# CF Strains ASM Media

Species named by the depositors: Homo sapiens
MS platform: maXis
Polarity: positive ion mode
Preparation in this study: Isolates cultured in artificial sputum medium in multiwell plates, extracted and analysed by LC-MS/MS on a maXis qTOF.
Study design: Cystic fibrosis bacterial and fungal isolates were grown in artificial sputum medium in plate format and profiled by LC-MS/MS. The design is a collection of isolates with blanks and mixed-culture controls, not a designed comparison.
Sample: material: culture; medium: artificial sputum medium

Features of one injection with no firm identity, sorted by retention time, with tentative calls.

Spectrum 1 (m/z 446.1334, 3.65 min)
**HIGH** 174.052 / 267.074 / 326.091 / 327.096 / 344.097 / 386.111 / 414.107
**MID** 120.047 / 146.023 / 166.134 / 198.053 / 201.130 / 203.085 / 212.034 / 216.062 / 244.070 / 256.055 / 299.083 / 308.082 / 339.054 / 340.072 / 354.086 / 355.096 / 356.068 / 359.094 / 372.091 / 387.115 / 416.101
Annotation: Best ion formula, uncertain: C24H20N3O6+. A better scan would help confirm this.
Assigned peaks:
174.052 C5H8N3O4+
203.085 C16H11+
216.062 C7H10N3O5+
244.070 C12H10N3O3+
256.055 C9H10N3O6+
299.083 C19H11N2O2+
326.091 C20H12N3O2+
327.096 C17H15N2O5+
354.086 C21H12N3O3+
355.096 C23H15O4+
359.094 C22H15O5+
386.111 C22H16N3O4+
414.107 C23H16N3O5+
Possible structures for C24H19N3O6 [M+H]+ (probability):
COC(=O)C(=O)c1c(C(=O)OC)nc2[nH]n(-c3ccccc3)c(=O)c2c1Cc1ccccc1, p=0.10
Lycogarbin-A, COC(=O)c1[nH]c(C(=O)OC)c(-c2c[nH]c3ccc(O)cc23)c1-c1c[nH]c2ccc(O)cc12, p=0.08
COC(=O)c1ccccc1Nc1cc2c(cc1Nc1ccccc1C(=O)OC)C(=O)NC2=O, p=0.03
something else, p=0.79

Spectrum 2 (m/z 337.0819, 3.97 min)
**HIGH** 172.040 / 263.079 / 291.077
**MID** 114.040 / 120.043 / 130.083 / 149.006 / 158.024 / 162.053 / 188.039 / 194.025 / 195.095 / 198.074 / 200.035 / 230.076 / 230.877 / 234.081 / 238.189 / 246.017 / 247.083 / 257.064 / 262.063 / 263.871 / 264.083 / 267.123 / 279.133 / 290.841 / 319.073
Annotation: C18H13N2O5+; most likely C18H12N2O5 as [M+H]+. No structure assigned.

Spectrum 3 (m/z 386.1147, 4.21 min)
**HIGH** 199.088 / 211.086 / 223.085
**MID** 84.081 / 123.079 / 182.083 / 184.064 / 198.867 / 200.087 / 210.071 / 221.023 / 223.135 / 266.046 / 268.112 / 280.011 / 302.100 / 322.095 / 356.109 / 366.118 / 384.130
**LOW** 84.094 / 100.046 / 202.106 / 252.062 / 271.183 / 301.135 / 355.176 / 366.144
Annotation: By mass alone: 84.081 C5H10N+.

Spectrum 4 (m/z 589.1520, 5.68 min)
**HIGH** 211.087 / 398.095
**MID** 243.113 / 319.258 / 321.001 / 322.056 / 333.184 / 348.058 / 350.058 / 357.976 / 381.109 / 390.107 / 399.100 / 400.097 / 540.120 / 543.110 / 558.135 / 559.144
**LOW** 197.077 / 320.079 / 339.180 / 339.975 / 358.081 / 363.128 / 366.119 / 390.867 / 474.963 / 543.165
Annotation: Mass differences fit CH2O to 559.144, C2H6O to 543.110.

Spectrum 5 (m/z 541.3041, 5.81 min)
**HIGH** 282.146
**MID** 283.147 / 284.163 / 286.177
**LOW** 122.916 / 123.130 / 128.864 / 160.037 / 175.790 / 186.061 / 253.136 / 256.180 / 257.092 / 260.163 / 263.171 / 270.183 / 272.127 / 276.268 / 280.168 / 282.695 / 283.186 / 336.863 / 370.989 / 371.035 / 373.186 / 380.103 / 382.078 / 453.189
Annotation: [2M+Na]+ of C16H21NO2; a weak lead is 2-heptyl-3-hydroxy-4(1H)-Quinolone, CCCCCCCc1nc2ccccc2c(O)c1O or something close to it. Another ion of the same compound would help confirm this.
Assigned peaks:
263.171 C13H24N2NaO2+
282.146 C16H21NNaO2+
286.177 C16H25NNaO2+

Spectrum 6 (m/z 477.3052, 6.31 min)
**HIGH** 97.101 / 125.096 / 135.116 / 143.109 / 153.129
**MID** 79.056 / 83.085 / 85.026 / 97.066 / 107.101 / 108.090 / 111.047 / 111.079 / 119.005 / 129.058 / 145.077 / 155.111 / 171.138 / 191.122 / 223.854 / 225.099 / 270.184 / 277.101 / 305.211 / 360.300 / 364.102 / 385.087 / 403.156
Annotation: C24H45O9+; most likely C24H44O9 as [M+H]+. No structure assigned. Some main peaks are unassigned, so the spectrum may be mixed.

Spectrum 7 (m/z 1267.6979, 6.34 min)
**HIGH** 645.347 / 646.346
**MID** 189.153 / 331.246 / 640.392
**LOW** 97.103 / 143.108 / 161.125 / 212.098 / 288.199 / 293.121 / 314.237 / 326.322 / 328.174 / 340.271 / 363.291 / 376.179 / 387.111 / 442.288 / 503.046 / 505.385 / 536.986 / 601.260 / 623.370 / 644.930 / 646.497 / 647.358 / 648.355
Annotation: Ion formula C60H108NaO26+; adduct and structure open. Another ion of the same compound would help confirm this. Some main peaks are unassigned, so the spectrum may be mixed.

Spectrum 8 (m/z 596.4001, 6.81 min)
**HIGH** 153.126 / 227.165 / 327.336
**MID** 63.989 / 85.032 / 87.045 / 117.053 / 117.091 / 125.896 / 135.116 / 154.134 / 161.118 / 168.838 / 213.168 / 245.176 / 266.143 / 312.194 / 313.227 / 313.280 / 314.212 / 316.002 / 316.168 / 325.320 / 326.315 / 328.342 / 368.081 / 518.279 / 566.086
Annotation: By mass alone: 117.053 C5H9O3+, 87.045 C4H7O2+.

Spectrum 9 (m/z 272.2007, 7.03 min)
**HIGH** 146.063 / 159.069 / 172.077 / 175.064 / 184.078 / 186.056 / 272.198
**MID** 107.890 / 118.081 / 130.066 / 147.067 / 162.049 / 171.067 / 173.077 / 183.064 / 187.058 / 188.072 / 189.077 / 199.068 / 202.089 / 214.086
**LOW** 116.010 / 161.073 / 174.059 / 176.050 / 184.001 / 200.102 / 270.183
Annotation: C18H26NO+; most likely C18H25NO as [M+H]+. No structure assigned. Some main peaks are unassigned, so the spectrum may be mixed.

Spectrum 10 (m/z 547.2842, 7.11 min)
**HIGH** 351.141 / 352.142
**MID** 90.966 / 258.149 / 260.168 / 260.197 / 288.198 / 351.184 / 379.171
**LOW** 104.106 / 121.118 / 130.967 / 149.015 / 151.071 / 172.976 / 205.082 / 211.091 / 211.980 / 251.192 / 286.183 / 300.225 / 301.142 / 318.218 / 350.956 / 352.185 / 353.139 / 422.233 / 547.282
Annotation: By mass alone: 104.106 C5H14NO+.

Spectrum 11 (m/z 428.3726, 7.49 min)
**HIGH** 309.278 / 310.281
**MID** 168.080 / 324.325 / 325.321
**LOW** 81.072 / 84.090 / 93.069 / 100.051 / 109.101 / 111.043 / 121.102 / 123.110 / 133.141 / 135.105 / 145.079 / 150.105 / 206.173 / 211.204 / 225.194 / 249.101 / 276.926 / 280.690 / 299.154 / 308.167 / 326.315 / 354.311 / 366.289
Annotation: Best ion formula, uncertain: C25H50NO4+.
Assigned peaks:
93.069 C7H9+
109.101 C8H13+
111.043 C6H7O2+
121.102 C9H13+
211.204 C14H27O+
309.278 C20H37O2+
324.325 C21H42NO+

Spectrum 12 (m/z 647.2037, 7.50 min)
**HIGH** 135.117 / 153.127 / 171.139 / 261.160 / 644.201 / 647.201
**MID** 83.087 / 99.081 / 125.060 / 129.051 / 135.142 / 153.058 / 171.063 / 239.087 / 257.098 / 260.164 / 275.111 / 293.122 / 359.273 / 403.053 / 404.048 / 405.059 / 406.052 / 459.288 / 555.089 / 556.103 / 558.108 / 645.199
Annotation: By mass alone: 135.117 C10H15+, 99.081 C6H11O+, 83.087 C6H11+.

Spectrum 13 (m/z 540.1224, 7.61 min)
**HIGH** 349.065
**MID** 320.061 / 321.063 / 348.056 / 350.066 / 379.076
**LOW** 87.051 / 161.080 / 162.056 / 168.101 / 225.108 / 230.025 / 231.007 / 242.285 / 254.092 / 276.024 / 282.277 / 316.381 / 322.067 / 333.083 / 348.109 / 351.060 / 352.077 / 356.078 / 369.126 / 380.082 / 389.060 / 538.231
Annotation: Candidate ion formulas, none certain: C30H23NO7P+, score 0.27.

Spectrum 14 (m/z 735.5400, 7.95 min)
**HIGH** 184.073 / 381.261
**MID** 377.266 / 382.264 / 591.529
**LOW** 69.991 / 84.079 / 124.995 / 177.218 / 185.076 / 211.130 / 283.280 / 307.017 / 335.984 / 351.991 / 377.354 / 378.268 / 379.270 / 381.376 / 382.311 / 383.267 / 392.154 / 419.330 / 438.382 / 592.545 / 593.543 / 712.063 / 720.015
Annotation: Best ion formula, uncertain: C42H76N2O6P+. A better scan would help confirm this.

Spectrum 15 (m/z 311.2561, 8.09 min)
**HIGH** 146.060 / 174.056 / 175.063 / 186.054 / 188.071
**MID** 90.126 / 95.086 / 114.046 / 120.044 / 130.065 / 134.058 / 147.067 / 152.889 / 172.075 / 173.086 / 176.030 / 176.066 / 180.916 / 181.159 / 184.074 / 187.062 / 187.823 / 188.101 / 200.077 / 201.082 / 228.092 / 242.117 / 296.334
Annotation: By mass alone: 95.086 C7H11+.

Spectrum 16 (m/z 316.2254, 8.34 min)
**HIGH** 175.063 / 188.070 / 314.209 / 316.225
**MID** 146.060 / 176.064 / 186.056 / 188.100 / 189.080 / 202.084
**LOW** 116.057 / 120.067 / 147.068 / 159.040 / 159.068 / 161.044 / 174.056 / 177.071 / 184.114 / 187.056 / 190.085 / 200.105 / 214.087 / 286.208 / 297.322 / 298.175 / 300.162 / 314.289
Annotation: C20H30NO2+; most likely C20H29NO2 as [M+H]+. No structure assigned. Class: Quinolines and derivatives.
Assigned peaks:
146.060 C9H8NO+
174.056 C10H8NO2+
188.070 C11H10NO2+
200.105 C13H14NO+
316.225 C20H30NO2+ precursor
Possible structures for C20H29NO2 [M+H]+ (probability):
1-hydroxy-2-undecylquinolin-4-one, CCCCCCCCCCCc1cc(=O)c2ccccc2n1O, p=0.15
something else, p=0.85

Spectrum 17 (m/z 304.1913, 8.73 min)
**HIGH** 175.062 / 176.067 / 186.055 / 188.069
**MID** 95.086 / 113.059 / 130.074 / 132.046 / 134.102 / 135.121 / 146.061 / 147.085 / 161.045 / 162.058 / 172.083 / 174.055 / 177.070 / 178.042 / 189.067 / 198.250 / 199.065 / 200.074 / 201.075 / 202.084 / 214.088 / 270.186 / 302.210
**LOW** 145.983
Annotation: Ion formula C18H26NO3+; adduct and structure open. Some main peaks are unassigned, so the spectrum may be mixed.

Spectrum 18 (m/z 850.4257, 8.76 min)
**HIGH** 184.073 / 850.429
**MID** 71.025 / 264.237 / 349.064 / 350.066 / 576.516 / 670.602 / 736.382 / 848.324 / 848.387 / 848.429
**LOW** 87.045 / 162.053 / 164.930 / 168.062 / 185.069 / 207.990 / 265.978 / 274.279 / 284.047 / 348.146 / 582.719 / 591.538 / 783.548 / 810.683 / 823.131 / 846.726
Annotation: By mass alone: 87.045 C4H7O2+, 71.025 C2H3N2O+.

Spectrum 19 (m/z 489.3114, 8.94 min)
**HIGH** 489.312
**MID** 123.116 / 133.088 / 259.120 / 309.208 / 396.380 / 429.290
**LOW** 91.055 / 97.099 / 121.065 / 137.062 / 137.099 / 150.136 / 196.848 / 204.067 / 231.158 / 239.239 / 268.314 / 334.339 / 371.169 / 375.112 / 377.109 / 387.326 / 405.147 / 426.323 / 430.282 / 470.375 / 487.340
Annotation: Mass differences fit C2H4O2 to 429.290. By mass alone: 91.055 C7H7+. Commonly read as 91.055 (benzyl or tropylium), though other structures fit.
